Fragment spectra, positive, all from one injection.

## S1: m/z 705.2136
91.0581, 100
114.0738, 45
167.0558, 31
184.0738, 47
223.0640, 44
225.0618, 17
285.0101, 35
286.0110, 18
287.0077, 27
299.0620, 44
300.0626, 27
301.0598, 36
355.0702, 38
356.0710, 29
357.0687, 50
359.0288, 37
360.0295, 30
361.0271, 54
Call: Formula: undetermined. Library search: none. Observed at 8.0 min.

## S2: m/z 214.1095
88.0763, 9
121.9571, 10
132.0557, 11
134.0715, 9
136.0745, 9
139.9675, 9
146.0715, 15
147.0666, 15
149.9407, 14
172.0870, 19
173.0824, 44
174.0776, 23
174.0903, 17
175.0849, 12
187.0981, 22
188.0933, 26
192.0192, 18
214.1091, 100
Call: Best ion formula, uncertain: C11H12N5+. This spectrum alone may not be enough to confirm it. (p = 0.82). Observed at 8.0 min.
Fragment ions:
214.1091: C11H12N5+ (precursor)
188.0933: C9H10N5+ loss of C2H2
187.0981: C10H11N4+ loss of HCN
174.0903: C9H10N4+•
174.0776: C8H8N5+ loss of C3H4
173.0824: C9H9N4+ loss of C2H3N
172.0870: C10H10N3+ loss of CH2N2
147.0666: C7H7N4+ loss of C4H5N
146.0715: C8H8N3+ loss of C3H4N2
136.0745: C6H8N4+•
134.0715: C7H8N3+ loss of C4H4N2
132.0557: C7H6N3+ loss of C4H6N2

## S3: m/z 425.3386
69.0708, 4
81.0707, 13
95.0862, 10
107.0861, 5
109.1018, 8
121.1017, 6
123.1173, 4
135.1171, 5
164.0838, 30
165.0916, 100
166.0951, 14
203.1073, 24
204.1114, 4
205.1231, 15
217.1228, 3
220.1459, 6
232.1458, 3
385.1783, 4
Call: Formula candidates: C24H45N2O4+, score 0.69. If right, neutral C24H44N2O4, [M+H]+. If C24H45N2O4+: assigned ions: 205.1231 C13H17O2+, 203.1073 C13H15O2+, 165.0916 C10H13O2+, 135.1171 C10H15+, 121.1017 C9H13+, 109.1018 C8H13+, 107.0861 C8H11+, 95.0862 C7H11+, 81.0707 C6H9+, 69.0708 C5H9+. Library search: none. Observed at 8.0 min.

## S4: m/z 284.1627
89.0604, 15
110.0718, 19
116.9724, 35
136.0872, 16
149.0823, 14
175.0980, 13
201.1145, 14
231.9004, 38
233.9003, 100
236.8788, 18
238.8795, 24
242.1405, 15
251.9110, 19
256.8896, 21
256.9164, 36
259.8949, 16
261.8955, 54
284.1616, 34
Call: By mass alone: 136.0872 C7H10N3+, 110.0718 C5H8N3+, 89.0604 C4H9O2+. Often a marker: 110.0718 (histidine immonium), 89.0604 (polyethylene glycol unit); isomers are possible. Formula: undetermined. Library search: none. Observed at 8.2 min.

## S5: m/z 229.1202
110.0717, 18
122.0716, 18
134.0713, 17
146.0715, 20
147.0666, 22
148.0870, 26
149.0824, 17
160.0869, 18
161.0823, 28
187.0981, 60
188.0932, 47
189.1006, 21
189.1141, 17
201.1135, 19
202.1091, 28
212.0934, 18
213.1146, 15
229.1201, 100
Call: Best ion formula, uncertain: C11H13N6+. This spectrum alone may not be enough to confirm it. (p = 0.74). Observed at 8.2 min.
Fragment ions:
229.1201: C11H13N6+ (precursor)
212.0934: C11H10N5+ loss of NH3
202.1091: C10H12N5+ loss of HCN
189.1141: C10H13N4+ loss of CN2
188.0932: C9H10N5+ loss of C2H3N
187.0981: C10H11N4+ loss of CH2N2
161.0823: C8H9N4+ loss of C3H4N2
160.0869: C9H10N3+ loss of C2H3N3
149.0824: C7H9N4+ loss of C4H4N2
148.0870: C8H10N3+ loss of C3H3N3
147.0666: C7H7N4+ loss of C4H6N2
146.0715: C8H8N3+ loss of C3H5N3
134.0713: C7H8N3+ loss of C4H5N3
122.0716: C6H8N3+
110.0717: C5H8N3+

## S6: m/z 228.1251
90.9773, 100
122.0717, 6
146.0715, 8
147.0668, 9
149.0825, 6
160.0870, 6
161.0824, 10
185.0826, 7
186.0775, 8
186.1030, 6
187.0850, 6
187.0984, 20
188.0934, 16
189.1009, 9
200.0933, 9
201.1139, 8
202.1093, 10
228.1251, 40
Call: By mass alone: 146.0715 C8H8N3+, 122.0717 C6H8N3+. Formula: undetermined. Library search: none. Observed at 8.2 min.

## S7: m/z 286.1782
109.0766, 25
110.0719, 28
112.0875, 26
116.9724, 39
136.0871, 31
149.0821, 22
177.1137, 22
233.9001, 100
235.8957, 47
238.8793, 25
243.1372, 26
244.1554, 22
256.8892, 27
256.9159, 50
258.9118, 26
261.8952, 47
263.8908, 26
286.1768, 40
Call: By mass alone: 136.0871 C7H10N3+, 112.0875 C5H10N3+, 110.0719 C5H8N3+, 109.0766 C6H9N2+. Often a marker: 110.0719 (histidine immonium); isomers are possible. Formula: undetermined. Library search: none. Observed at 8.2 min.

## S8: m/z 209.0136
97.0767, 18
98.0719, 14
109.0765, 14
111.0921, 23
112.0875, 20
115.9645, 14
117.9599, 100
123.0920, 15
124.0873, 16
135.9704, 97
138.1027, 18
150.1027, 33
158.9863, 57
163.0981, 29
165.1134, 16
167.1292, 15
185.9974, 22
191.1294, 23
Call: Formula: undetermined. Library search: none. Observed at 8.4 min.

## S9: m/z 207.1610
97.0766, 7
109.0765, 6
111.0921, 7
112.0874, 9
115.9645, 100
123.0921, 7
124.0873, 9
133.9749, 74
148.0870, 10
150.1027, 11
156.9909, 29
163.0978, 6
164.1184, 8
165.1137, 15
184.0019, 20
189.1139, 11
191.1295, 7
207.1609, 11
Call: Precursor loses C3H6 to 165.1137, C3H9N to 148.0870. By mass alone: 164.1184 C9H14N3+, 150.1027 C8H12N3+, 148.0870 C8H10N3+, 124.0873 C6H10N3+, 123.0921 C7H11N2+, 112.0874 C5H10N3+, 111.0921 C6H11N2+, 109.0765 C6H9N2+, 97.0766 C5H9N2+. Formula: undetermined. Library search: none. Observed at 8.4 min.

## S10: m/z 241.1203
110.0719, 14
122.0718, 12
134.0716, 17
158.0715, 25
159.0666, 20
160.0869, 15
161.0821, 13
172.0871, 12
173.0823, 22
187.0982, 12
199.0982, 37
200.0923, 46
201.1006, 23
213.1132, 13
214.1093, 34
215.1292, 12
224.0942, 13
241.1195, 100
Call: Precursor loses NH3 to 224.0942, HCN to 214.1093. By mass alone: 172.0871 C10H10N3+, 158.0715 C9H8N3+, 134.0716 C7H8N3+, 122.0718 C6H8N3+, 110.0719 C5H8N3+. Often a marker: 110.0719 (histidine immonium); isomers are possible. Formula: undetermined. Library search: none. Observed at 8.4 min.

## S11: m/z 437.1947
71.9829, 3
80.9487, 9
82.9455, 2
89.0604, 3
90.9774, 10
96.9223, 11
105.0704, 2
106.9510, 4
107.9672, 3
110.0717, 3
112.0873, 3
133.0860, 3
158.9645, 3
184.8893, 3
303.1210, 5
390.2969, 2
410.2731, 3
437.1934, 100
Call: Best ion formula, uncertain: C24H30NaO6+. This spectrum alone may not be enough to confirm it. Observed at 8.4 min.

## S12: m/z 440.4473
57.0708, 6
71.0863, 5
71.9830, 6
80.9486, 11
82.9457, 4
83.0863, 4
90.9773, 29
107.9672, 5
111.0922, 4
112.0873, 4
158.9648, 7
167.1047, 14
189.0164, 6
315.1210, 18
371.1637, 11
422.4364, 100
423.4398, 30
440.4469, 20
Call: Formula candidates: C28H58NO2+, score 0.92. If right, neutral C28H57NO2, [M+H]+. If C28H58NO2+: main product ions: 422.4364 C28H56NO+, 83.0863 C6H11+, 71.0863 C5H11+, 57.0708 C4H9+. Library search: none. Observed at 8.5 min.

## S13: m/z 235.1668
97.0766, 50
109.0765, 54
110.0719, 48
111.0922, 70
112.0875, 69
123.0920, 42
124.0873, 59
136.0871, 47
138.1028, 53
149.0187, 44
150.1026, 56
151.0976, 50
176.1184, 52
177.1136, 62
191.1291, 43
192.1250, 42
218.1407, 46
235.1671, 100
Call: Best ion formula, uncertain: C11H19N6+. This ion alone may not settle the call. (p = 0.66). Observed at 8.6 min.
Fragment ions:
235.1671: C11H19N6+ (precursor)
218.1407: C11H16N5+ loss of NH3
192.1250: C9H14N5+ loss of C2H5N
191.1291: C10H15N4+ loss of CH4N2
176.1184: C10H14N3+ loss of CH5N3
151.0976: C7H11N4+ loss of C4H8N2
150.1026: C8H12N3+ loss of C3H7N3
138.1028: C7H12N3+ loss of C4H7N3
136.0871: C7H10N3+ loss of C4H9N3
124.0873: C6H10N3+
123.0920: C7H11N2+
112.0875: C5H10N3+
111.0922: C6H11N2+
110.0719: C5H8N3+
109.0765: C6H9N2+
97.0766: C5H9N2+

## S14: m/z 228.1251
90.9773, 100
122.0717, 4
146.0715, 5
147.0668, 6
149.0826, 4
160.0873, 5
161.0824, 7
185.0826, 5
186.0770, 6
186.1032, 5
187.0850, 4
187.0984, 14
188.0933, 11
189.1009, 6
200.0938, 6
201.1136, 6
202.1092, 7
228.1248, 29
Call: By mass alone: 160.0873 C9H10N3+, 146.0715 C8H8N3+. Formula: undetermined. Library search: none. Observed at 8.6 min.

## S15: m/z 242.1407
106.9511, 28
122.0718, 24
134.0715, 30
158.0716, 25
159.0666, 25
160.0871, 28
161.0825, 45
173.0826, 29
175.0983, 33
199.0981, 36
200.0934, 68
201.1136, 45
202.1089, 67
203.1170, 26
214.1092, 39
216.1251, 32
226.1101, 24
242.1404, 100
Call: Precursor loses C2H4 to 214.1092, C3H6 to 200.0934. By mass alone: 160.0871 C9H10N3+, 158.0716 C9H8N3+, 134.0715 C7H8N3+, 122.0718 C6H8N3+. Formula: undetermined. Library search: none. Observed at 8.8 min.

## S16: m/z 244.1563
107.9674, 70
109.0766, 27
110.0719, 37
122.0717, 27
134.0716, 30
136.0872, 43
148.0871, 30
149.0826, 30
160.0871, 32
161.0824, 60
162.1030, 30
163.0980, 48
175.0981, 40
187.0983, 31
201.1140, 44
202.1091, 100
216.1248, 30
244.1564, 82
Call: Precursor loses C2H4 to 216.1248, C3H6 to 202.1091. By mass alone: 162.1030 C9H12N3+, 160.0871 C9H10N3+, 149.0826 C7H9N4+, 148.0871 C8H10N3+, 136.0872 C7H10N3+, 134.0716 C7H8N3+, 122.0717 C6H8N3+, 110.0719 C5H8N3+, 109.0766 C6H9N2+. Often a marker: 110.0719 (histidine immonium); isomers are possible. Formula: undetermined. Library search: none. Observed at 8.8 min.

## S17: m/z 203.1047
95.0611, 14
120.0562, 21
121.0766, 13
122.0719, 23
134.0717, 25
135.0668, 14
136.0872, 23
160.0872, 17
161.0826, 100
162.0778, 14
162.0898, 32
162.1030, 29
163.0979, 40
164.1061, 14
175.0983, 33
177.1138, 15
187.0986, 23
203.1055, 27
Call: By mass alone: 162.1030 C9H12N3+, 160.0872 C9H10N3+, 136.0872 C7H10N3+, 134.0717 C7H8N3+, 122.0719 C6H8N3+, 120.0562 C6H6N3+, 95.0611 C5H7N2+. Formula: undetermined. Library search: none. Observed at 8.9 min.

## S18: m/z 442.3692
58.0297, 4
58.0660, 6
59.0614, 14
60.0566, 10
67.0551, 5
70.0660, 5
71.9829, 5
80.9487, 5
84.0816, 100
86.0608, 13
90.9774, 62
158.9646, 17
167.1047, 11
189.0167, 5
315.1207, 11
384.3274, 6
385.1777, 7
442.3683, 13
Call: Best ion formula, uncertain: C29H48NO2+. (p = 0.80). Observed at 9.1 min.
Ranked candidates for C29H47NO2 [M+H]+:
COC1CCC2(C)C(CCC3C4CCC5(CC(C)=C4CC32)OC2CC(C)CNC2C5C)C1 0.14
CC(CCC(=O)N1CCCCC1)C1CCC2C3CC=C4CC(O)CCC4(C)C3CCC12C 0.03
not listed 0.83
Fragment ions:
442.3683: C29H48NO2+ (precursor)
384.3274: C26H42NO+ loss of C3H6O
86.0608: C4H8NO+
84.0816: C5H10N+
70.0660: C4H8N+
67.0551: C5H7+
58.0660: C3H8N+
58.0297: C2H4NO+

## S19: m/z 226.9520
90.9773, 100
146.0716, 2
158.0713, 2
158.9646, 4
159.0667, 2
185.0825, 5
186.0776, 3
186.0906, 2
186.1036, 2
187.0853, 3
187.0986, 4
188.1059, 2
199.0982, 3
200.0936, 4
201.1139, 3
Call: Likely salt cluster ion: C3H3O6Na4+. (p = 0.97). Observed at 9.3 min.

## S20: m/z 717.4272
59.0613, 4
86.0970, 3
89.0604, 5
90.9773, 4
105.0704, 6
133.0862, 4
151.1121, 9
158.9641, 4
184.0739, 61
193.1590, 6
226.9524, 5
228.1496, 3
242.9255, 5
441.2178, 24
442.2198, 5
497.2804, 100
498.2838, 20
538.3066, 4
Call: By mass alone: 105.0704 C8H9+, 89.0604 C4H9O2+. Formula: undetermined. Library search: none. Observed at 9.6 min.

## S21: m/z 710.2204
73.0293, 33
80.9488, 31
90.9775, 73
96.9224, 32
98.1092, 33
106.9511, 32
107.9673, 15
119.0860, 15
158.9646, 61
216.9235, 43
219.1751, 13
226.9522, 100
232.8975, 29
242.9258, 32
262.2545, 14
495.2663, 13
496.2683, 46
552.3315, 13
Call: By mass alone: 119.0860 C9H11+, 73.0293 C3H5O2+. Formula: undetermined. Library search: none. Observed at 9.8 min.

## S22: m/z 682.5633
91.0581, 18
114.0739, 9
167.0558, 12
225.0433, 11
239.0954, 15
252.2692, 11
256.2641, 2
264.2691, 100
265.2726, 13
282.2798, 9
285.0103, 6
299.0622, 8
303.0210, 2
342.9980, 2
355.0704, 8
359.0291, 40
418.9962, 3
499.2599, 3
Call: Tentatively the lipid HexCer 34:1;O2 (C40H77NO8, [M+H-H2O]+). This ion alone may not settle the call. (p = 0.56). Observed at 9.8 min.
Fragment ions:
282.2798: C18H36NO+
264.2691: C18H34N+
252.2692: C17H34N+
167.0558: C5H11O6+

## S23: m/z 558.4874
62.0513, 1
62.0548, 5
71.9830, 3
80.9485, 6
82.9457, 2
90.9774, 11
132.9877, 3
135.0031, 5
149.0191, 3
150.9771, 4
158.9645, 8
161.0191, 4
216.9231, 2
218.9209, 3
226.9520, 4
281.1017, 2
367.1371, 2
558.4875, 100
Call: Formula: undetermined. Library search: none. Observed at 10.0 min.

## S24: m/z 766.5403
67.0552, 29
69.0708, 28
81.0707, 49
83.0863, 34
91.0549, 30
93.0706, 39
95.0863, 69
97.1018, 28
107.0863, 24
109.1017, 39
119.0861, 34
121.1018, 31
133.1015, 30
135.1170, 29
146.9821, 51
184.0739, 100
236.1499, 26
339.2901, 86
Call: By mass alone: 135.1170 C10H15+, 133.1015 C10H13+, 121.1018 C9H13+, 119.0861 C9H11+, 109.1017 C8H13+, 107.0863 C8H11+, 97.1018 C7H13+, 95.0863 C7H11+, 93.0706 C7H9+, 91.0549 C7H7+, 83.0863 C6H11+, 81.0707 C6H9+, 69.0708 C5H9+, 67.0552 C5H7+. Often a marker: 91.0549 (benzyl or tropylium); isomers are possible. Formula: undetermined. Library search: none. Observed at 10.0 min.

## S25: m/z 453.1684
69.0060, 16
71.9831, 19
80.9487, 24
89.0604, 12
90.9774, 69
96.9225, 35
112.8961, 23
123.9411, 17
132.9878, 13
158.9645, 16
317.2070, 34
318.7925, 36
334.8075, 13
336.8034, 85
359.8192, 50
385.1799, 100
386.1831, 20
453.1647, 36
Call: By mass alone: 89.0604 C4H9O2+. Formula: undetermined. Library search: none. Observed at 10.0 min.

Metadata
Organism or sample type: Mus musculus
Mass spectrometer: Q Exactive Plus
Strain: Neuro-2a
Treatment: acetamiprid
Material: cells
Dataset: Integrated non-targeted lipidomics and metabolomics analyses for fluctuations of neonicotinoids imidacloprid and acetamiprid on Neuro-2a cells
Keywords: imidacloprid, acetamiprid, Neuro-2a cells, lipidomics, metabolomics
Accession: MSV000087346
